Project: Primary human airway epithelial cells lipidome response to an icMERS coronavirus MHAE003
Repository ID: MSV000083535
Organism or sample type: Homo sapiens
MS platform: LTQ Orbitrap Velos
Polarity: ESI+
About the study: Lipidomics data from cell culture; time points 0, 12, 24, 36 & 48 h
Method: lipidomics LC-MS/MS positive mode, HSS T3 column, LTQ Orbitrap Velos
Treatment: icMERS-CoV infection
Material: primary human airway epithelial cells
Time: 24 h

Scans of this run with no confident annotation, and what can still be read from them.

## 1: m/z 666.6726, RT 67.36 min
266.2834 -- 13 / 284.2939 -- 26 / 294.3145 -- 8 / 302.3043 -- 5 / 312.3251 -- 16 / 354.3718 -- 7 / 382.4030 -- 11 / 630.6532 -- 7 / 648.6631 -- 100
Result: Losses from the precursor: H2O to 648.6631. A weak lead: Cer 43:0;O2, C43H87NO3, [M+H]+.

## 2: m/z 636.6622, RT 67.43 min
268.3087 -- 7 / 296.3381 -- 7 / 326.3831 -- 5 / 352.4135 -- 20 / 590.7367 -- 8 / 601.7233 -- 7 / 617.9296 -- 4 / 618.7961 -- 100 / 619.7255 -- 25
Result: Ion formula C42H86NO2+; adduct and structure open. This scan alone may not settle the call.

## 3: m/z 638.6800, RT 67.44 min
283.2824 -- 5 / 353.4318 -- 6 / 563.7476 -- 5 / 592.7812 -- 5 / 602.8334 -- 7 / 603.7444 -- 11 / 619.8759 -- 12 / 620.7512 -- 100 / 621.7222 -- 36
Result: Reads as inorganic or metal-containing ion.

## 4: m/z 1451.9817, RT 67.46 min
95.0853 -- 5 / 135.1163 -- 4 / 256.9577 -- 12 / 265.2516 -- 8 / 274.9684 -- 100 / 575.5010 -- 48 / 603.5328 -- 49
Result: C79H146NaO17P2+; most likely C79H146O17P2 as [M+Na]+. No structure assigned.

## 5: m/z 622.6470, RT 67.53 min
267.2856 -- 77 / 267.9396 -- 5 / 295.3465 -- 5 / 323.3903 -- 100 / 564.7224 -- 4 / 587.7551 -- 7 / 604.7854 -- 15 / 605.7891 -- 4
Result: Ion formula probably C41H84NO2+. Some main peaks are unassigned, so the spectrum may be mixed.

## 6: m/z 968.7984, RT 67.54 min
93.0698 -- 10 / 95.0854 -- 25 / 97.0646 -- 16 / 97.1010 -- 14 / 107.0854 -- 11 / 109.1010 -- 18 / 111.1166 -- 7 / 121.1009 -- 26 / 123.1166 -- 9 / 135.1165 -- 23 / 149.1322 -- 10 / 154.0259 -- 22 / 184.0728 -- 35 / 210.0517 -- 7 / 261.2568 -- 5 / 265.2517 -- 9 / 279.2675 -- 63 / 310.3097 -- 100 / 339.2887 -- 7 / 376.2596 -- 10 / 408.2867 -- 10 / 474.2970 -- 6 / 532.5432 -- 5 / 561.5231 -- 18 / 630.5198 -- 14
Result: C57H111NO8P+; most likely C57H110NO8P as [M+H]+. No structure assigned.
Structure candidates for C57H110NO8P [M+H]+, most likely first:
CCCCCCCCC=CCCCCCCCC(=O)OC(COC=CCCCCCCCCCCCCCC)COP(=O)(O)OCCNC(=O)CCCCCCCCCCCCCCCCC, p=0.10
not listed, p=0.90

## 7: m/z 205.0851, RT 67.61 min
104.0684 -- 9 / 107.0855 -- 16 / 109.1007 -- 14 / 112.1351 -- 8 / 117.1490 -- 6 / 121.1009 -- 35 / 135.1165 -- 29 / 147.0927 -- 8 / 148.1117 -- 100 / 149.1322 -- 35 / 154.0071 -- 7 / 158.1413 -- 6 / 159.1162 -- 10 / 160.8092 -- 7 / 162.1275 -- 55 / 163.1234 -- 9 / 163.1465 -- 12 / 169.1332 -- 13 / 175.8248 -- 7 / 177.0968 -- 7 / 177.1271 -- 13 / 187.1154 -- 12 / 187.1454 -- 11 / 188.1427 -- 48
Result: Ion formula probably C12H13O3+. This scan alone may not settle the call.

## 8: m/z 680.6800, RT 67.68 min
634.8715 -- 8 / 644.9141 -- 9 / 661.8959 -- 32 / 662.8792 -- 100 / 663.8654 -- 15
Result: Reads as inorganic or metal-containing ion.

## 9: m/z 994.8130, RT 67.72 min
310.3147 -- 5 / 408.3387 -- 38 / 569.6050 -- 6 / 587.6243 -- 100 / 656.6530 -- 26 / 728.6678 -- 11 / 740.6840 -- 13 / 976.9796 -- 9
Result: Ion formula probably C59H113NO8P+. This scan alone may not settle the call.

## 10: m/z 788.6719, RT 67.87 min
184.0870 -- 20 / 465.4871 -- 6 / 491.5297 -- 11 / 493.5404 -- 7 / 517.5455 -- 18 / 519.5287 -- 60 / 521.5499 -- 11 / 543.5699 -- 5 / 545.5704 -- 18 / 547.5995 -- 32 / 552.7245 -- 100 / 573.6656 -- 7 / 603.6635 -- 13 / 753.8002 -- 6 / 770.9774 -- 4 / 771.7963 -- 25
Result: Ion formula probably C49H90NO6+. Some main peaks are unassigned, so the spectrum may be mixed.

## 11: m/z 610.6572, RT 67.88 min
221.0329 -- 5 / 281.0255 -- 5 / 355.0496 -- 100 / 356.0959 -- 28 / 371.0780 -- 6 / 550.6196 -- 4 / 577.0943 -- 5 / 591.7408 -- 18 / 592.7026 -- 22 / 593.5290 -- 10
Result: Reads as siloxane background ion. This scan alone may not settle the call.

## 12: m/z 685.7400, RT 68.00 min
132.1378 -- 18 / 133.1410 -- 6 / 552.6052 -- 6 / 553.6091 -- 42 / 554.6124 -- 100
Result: Reads as inorganic or metal-containing ion. This scan alone may not settle the call.

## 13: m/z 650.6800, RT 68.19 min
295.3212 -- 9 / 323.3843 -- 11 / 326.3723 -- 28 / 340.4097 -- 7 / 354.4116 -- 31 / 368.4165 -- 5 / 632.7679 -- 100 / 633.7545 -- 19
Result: Ion formula probably C43H88NO2+. This scan alone may not settle the call. Some main peaks are unassigned, so the spectrum may be mixed.

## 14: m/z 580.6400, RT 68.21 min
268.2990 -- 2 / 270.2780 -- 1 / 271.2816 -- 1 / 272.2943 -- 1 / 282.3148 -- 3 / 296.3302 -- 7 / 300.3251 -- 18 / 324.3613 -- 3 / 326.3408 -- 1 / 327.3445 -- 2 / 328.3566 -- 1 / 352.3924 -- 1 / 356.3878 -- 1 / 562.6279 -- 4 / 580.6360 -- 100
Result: C39H82NO+; most likely C39H81NO as [M+H]+. No structure assigned.

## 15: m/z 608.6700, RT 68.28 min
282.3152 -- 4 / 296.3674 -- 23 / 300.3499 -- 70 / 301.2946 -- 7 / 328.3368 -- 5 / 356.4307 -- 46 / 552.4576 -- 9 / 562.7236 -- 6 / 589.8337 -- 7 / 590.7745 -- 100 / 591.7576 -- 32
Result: Ion formula probably C41H86NO+. This scan alone may not settle the call.

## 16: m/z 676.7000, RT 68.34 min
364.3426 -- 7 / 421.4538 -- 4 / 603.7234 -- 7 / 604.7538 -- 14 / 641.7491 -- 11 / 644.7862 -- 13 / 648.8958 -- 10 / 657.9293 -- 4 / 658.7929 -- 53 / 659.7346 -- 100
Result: Reads as inorganic or metal-containing ion.

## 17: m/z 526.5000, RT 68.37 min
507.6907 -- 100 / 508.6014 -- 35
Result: Reads as inorganic or metal-containing ion. This scan alone may not settle the call.

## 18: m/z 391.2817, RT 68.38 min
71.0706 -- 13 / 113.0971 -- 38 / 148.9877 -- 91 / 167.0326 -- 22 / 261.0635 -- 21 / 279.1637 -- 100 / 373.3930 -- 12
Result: Ion formula probably C24H39O4+. Some main peaks are unassigned, so the spectrum may be mixed.

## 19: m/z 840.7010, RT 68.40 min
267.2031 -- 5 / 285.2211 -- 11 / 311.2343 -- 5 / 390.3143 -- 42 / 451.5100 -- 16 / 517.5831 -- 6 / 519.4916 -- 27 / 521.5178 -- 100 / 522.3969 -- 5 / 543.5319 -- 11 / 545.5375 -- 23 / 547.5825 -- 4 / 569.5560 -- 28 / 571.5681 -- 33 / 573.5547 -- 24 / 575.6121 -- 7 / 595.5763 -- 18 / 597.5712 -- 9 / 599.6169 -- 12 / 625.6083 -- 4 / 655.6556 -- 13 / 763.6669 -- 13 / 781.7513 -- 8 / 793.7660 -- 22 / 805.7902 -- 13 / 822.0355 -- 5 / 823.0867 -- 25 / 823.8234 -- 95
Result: Ion formula probably C53H94NO6+. This scan alone may not settle the call.
